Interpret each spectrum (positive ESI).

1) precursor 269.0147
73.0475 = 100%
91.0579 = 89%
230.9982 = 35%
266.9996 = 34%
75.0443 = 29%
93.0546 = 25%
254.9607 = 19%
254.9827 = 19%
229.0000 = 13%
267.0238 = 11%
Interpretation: No confident match or formula. Elutes at 4 s.

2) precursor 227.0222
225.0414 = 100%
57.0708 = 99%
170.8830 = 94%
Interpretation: Reads as siloxane background ion. A better scan would help confirm this. Confidence 0.93. Elutes at 4 s.

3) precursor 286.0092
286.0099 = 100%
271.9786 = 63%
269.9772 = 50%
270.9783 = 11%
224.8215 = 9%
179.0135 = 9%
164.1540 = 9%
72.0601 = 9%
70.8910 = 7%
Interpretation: Reads as inorganic or metal-containing ion. A better scan would help confirm this. Confidence 0.78. Elutes at 5 s.

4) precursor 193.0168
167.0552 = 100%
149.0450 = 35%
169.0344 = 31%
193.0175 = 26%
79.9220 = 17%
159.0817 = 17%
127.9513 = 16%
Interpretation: Reads as siloxane background ion. Confidence 0.95. Elutes at 5 s.

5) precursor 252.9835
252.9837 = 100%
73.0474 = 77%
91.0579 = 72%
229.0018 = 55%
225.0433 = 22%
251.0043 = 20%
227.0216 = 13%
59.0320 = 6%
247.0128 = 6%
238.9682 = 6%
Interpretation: Reads as metal adduct ion. Confidence 0.91. Elutes at 8 s.

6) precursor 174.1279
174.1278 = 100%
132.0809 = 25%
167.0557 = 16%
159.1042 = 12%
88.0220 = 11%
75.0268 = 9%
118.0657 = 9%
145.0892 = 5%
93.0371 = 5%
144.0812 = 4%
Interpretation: Tentatively 2,2,4-Trimethyl-1,2-dihydroquinoline, CC1=CC(C)(C)Nc2ccccc21 or a related isomer (C12H15N, [M+H]+). Confidence 0.60. Elutes at 8 s.
Structure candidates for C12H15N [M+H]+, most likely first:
2,2,4-Trimethyl-1,2-dihydroquinoline, CC1=CC(C)(C)Nc2ccccc21 (0.40)
not listed (0.60)
Annotated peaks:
m/z 118.0657 C8H8N+ (C4H8 lost)
m/z 132.0809 C9H10N+ (C3H6 lost)
m/z 144.0812 C10H10N+ (C2H6 lost)
m/z 145.0892 C10H11N+•
m/z 159.1042 C11H13N+•
m/z 174.1278 C12H16N+ precursor

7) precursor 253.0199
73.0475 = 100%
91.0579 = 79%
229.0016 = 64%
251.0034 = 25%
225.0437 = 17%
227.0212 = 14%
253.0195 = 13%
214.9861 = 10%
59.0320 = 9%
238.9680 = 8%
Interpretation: Likely iron adduct ion: FeC7H17O4S+. Confidence 0.92. Elutes at 9 s.

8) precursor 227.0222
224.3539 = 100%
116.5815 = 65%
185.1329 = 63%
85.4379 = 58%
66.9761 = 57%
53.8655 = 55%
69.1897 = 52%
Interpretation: Reads as siloxane background ion. A better scan would help confirm this. Confidence 0.93. Elutes at 10 s.

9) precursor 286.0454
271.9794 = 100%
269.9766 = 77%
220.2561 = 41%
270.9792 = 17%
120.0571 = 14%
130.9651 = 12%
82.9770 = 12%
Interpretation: Reads as inorganic or metal-containing ion. A better scan would help confirm this. Confidence 0.78. Elutes at 12 s.

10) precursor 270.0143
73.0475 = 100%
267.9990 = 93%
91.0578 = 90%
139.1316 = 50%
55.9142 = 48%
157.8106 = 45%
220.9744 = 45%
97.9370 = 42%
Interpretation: Reads as siloxane background ion. A better scan would help confirm this. Confidence 0.93. Elutes at 12 s.

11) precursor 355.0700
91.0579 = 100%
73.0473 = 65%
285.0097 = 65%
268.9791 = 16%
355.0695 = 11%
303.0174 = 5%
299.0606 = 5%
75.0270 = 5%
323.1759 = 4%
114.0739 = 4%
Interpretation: Reads as siloxane background ion. Confidence 0.95. Elutes at 12 s.

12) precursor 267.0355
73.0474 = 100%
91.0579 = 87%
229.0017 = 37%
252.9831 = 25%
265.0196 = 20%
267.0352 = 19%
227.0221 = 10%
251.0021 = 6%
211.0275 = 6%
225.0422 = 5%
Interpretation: Reads as metal adduct ion. A better scan would help confirm this. Confidence 0.95. Elutes at 14 s.

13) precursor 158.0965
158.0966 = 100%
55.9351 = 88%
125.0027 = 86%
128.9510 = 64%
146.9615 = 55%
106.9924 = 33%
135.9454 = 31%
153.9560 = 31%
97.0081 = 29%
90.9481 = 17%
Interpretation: Best ion formula, uncertain: C11H12N+. May be an in-source fragment. Some main peaks are unassigned, so the spectrum may be mixed. Elutes at 18 s.

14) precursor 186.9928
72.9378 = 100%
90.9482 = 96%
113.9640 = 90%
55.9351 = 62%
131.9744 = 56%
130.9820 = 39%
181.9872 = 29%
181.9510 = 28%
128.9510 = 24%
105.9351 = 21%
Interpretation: Reads as inorganic or metal-containing ion. Confidence 0.80. Elutes at 20 s.

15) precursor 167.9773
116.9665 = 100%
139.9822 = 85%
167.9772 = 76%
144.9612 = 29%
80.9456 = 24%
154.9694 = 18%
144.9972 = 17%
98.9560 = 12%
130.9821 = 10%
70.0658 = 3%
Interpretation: Reads as inorganic or metal-containing ion. Confidence 0.80. Elutes at 21 s.

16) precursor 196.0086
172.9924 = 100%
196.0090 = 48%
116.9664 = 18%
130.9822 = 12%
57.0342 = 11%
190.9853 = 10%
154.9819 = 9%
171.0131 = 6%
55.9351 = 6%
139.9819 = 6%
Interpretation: Reads as inorganic or metal-containing ion. Confidence 0.80. Elutes at 21 s.

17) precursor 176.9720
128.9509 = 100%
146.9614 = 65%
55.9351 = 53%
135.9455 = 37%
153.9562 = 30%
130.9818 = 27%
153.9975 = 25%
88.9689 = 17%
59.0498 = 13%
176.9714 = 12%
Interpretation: Reads as inorganic or metal-containing ion. Confidence 0.80. Elutes at 24 s.

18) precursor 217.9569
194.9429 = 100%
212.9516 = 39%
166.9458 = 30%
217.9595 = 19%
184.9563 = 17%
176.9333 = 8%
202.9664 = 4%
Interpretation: Reads as inorganic or metal-containing ion. Confidence 0.80. Elutes at 25 s.

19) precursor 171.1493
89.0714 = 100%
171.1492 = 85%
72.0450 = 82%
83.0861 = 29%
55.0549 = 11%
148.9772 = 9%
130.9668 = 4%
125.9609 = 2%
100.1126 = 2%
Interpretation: C9H19N2O+; most likely C9H18N2O as [M+H]+. No structure assigned. Confidence 0.90. Elutes at 26 s.
Structure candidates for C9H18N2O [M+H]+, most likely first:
3-Cyclohexyl-1,1-dimethylurea, CN(C)C(=O)NC1CCCCC1 (0.14)
not listed (0.86)
Annotated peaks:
m/z 55.0549 C4H7+
m/z 72.0450 C3H6NO+ (C6H13N lost)
m/z 83.0861 C6H11+ (C3H8N2O lost)
m/z 89.0714 C3H9N2O+ (C6H10 lost)
m/z 171.1492 C9H19N2O+ precursor

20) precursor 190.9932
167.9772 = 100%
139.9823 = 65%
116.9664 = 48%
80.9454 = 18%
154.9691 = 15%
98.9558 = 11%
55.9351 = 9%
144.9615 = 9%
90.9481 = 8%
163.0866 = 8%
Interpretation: Reads as inorganic or metal-containing ion. Confidence 0.80. Elutes at 27 s.

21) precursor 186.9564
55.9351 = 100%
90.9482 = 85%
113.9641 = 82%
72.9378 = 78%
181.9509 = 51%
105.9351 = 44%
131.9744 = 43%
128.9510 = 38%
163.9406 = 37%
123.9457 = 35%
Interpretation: Reads as inorganic or metal-containing ion. Confidence 0.80. Elutes at 27 s.

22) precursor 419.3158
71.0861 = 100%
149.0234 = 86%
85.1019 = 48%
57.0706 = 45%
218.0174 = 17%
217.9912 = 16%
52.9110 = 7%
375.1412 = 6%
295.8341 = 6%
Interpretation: C26H43O4+; most likely C26H42O4 as [M+H]+. No structure assigned. Confidence 0.96. Elutes at 31 s.
Structure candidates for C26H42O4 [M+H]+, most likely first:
Diisononyl phthalate, CC(C)CCCCCCOC(=O)c1ccccc1C(=O)OCCCCCCC(C)C (0.30)
Bis(3,5,5-trimethylhexyl) phthalate, CC(CCOC(=O)c1ccccc1C(=O)OCCC(C)CC(C)(C)C)CC(C)(C)C (0.05)
bis(2,4-dimethylheptyl) benzene-1,2-dicarboxylate, CCCC(C)CC(C)COC(=O)c1ccccc1C(=O)OCC(C)CC(C)CCC (0.03)
not listed (0.62)
Annotated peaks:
m/z 57.0706 C4H9+
m/z 71.0861 C5H11+
m/z 85.1019 C6H13+
m/z 149.0234 C8H5O3+

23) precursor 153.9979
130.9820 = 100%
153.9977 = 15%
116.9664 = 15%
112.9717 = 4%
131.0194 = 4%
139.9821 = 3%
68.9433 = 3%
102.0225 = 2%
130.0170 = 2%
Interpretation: Reads as inorganic or metal-containing ion. Confidence 0.80. Elutes at 31 s.

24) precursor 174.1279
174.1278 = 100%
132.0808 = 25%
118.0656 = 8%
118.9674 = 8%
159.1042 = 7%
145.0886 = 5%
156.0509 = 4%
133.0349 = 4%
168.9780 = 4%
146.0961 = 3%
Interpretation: C12H16N+; most likely C12H15N as [M+H]+. No structure assigned. A better scan would help confirm this. Confidence 0.87. Elutes at 31 s.
Structure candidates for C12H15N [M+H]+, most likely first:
2,2,4-Trimethyl-1,2-dihydroquinoline, CC1=CC(C)(C)Nc2ccccc21 (0.20)
not listed (0.80)
Annotated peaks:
m/z 118.0656 C8H8N+ (C4H8 lost)
m/z 132.0808 C9H10N+ (C3H6 lost)
m/z 145.0886 C10H11N+•
m/z 146.0961 C10H12N+ (C2H4 lost)
m/z 159.1042 C11H13N+•
m/z 174.1278 C12H16N+ precursor

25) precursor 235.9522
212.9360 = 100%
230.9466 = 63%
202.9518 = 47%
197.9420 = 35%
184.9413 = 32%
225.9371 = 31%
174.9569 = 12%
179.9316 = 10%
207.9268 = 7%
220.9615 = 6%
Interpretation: Reads as inorganic or metal-containing ion. Confidence 0.80. Elutes at 31 s.

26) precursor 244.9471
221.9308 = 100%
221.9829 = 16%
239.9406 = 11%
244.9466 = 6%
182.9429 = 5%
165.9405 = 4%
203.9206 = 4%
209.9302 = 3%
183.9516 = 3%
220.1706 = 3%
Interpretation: Reads as inorganic or metal-containing ion. Confidence 0.80. Elutes at 31 s.

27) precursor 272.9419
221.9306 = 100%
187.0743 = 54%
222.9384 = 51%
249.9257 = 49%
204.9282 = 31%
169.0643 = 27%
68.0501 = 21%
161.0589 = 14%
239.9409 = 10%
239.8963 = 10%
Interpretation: Reads as inorganic or metal-containing ion. Confidence 0.65. Elutes at 31 s.

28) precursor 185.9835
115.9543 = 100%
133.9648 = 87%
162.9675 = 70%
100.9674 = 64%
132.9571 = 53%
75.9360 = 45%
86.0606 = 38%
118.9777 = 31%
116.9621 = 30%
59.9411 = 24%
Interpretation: Reads as inorganic or metal-containing ion. Confidence 0.80. Elutes at 32 s.

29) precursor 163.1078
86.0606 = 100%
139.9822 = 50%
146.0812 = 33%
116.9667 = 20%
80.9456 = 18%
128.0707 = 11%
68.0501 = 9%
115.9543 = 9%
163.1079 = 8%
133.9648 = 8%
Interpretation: C6H15N2O3+; most likely C6H14N2O3 as [M+H]+. No structure assigned. Confidence 0.86. Elutes at 33 s.
Annotated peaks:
m/z 68.0501 C4H6N+ (C2H9NO3 lost)
m/z 86.0606 C4H8NO+ (C2H7NO2 lost)
m/z 128.0707 C6H10NO2+ (H2O + NH3 lost)
m/z 146.0812 C6H12NO3+ (NH3 lost)
m/z 163.1079 C6H15N2O3+ precursor

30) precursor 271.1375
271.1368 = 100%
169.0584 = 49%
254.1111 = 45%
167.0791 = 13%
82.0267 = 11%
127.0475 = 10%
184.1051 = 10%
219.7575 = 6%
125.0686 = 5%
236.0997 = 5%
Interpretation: Likely Negamycin, CN(CC(=O)O)NC(=O)CC(N)CC(O)CN (C9H20N4O4, [M+Na]+). Confidence 0.75. Elutes at 34 s.
Structure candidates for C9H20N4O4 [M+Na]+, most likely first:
Negamycin, CN(CC(=O)O)NC(=O)CC(N)CC(O)CN (0.75)
not listed (0.25)
Annotated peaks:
m/z 82.0267 C2H5NNaO+
m/z 125.0686 C4H10N2NaO+
m/z 127.0475 C3H8N2NaO2+
m/z 167.0791 C6H12N2NaO2+
m/z 169.0584 C5H10N2NaO3+
m/z 184.1051 C6H15N3NaO2+ (C3H5NO2 lost)
m/z 254.1111 C9H17N3NaO4+ (NH3 lost)
m/z 271.1368 C9H20N4NaO4+ precursor

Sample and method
Mass spectrometer: Q Exactive HF
Preparation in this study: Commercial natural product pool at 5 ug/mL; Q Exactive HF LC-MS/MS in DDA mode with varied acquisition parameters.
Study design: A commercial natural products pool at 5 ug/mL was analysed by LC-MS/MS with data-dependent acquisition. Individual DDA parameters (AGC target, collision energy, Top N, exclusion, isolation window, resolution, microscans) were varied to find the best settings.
Dose: 5 ug/mL
Method: DDA, dynamic exclusion on
Material: commercial natural products pool
Project: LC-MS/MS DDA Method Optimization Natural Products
Keywords: Natural compounds, Parameters, DDA
Accession: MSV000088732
